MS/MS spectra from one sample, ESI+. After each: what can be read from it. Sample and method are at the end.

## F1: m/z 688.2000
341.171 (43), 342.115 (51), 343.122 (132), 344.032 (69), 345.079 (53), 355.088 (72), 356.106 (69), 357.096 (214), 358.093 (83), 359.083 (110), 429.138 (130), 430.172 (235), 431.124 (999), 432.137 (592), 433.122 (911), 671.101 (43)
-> Tentative formulas, best first: C29H39NO16P+, score 0.12. Elutes at 21.8 min.

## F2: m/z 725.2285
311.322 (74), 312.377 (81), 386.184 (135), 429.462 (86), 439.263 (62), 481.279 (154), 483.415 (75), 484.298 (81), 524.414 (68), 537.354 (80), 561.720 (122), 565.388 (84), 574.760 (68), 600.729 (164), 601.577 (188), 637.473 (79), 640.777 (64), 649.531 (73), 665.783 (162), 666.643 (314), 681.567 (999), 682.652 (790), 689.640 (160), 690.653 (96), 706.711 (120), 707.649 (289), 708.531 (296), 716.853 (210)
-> Tentative composition C33H41O18+. A better scan would help confirm this. Much of the strong signal is not assigned to this ion. Elutes at 21.8 min.

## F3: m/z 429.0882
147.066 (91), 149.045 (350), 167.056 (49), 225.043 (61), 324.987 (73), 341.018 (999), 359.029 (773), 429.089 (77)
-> Likely siloxane background ion. Elutes at 21.8 min.

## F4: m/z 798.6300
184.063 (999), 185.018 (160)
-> Tentative composition C46H87NO7P+. The selected precursor is its M+2 isotope peak. Elutes at 21.9 min.

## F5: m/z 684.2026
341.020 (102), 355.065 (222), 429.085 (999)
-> Likely siloxane background ion. A better scan would help confirm this. Elutes at 21.9 min.

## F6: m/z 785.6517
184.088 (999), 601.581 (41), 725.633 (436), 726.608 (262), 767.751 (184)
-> Likely the lipid SM 40:2;O2 (C45H89N2O6P, [M+H]+). Elutes at 22.0 min.
Peak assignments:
  725.633 = C43H86N2O4P+ loss of C2H4O2

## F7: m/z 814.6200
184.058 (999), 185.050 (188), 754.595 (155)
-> Tentative composition C46H87NO8P+. The selected precursor is its M+2 isotope peak. Elutes at 22.0 min.

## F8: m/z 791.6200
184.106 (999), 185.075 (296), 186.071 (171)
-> Tentative composition C47H84NO8+. The selected precursor is its M+1 isotope peak. Elutes at 22.2 min.

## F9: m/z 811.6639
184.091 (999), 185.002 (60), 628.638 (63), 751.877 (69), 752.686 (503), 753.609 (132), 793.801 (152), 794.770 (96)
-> Tentative composition C47H92N2O6P+. A better scan would help confirm this. Much of the strong signal is not assigned to this ion. Elutes at 22.2 min.

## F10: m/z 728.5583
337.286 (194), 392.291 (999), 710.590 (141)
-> Likely the lipid PE 36:1 (C41H80NO8P, [M+H-H2O]+). A better scan would help confirm this. Elutes at 22.2 min.
Peak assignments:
  337.286 = C18H42O3P+
  392.291 = C20H43NO4P+

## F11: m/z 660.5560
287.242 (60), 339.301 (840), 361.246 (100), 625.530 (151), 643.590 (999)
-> Tentative composition C41H74NO5+. A better scan would help confirm this. Much of the strong signal is not assigned to this ion. Elutes at 22.4 min.

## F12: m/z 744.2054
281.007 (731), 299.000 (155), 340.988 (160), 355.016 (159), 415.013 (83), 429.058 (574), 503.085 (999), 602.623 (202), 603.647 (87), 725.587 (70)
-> Likely siloxane background ion. A better scan would help confirm this. Elutes at 22.5 min.

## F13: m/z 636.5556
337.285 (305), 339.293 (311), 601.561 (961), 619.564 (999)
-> Tentative composition C39H74NO5+. A better scan would help confirm this. Much of the strong signal is not assigned to this ion. Elutes at 22.5 min.

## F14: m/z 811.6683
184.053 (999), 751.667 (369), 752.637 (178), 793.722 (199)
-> C47H92N2O6P+; most likely C47H91N2O6P as [M+H]+. No structure assigned. A better scan would help confirm this. Elutes at 22.5 min.

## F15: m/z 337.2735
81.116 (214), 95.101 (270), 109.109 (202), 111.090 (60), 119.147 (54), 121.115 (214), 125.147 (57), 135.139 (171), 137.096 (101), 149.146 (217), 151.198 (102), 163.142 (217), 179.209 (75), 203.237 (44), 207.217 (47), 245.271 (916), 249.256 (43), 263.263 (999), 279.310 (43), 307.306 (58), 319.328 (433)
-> Tentative composition C21H37O3+. A better scan would help confirm this. Elutes at 22.6 min.

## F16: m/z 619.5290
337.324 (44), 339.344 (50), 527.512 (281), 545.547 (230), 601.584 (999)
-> Tentative composition C39H71O5+. A better scan would help confirm this. Much of the strong signal is not assigned to this ion. Elutes at 22.6 min.

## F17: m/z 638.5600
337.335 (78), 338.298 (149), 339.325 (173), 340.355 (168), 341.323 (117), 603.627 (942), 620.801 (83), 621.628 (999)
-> Likely inorganic or metal-containing ion. Elutes at 22.6 min.

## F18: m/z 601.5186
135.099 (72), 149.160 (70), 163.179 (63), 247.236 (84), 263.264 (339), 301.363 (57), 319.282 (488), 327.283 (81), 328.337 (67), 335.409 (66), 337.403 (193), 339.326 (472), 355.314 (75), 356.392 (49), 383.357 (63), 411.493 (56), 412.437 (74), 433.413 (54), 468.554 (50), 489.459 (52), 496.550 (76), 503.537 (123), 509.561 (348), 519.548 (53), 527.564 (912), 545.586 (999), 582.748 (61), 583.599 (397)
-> Tentative composition C39H69O4+. A better scan would help confirm this. Elutes at 22.7 min.

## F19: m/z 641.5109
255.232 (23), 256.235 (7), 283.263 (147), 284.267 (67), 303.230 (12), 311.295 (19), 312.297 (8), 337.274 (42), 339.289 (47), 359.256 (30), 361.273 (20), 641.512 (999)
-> C39H70NaO5+; most likely C39H70O5 as [M+Na]+. No structure assigned. Class: Glycerolipids. Elutes at 22.7 min.
Peak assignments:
  255.232 = C16H31O2+
  283.263 = C18H35O2+
  303.230 = C18H32NaO2+
  311.295 = C20H39O2+
  337.274 = C21H37O3+
  339.289 = C21H39O3+
  641.512 = C39H70NaO5+ (precursor)

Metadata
Sample origin: Homo sapiens
Acquired on: LTQ Velos ETD
Clinical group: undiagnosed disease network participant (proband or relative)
Method: LC-MS/MS lipidomics, positive mode
Material: blood plasma
Data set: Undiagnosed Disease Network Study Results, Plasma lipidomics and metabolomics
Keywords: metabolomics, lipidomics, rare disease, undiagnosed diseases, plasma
